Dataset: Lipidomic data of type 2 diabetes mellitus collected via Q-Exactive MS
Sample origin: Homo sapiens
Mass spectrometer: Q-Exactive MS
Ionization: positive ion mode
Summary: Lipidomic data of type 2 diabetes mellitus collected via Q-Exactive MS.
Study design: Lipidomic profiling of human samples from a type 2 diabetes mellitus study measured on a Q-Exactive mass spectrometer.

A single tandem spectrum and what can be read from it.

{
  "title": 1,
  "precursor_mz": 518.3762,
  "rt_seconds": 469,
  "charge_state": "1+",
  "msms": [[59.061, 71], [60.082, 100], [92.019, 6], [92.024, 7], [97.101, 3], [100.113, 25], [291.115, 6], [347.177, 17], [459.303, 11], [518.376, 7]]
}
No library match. No confident formula. Losses from the precursor: C3H9N to 459.303. Fragments with one fitting formula: 100.113 C6H14N+, 92.024 C4H2N3+.
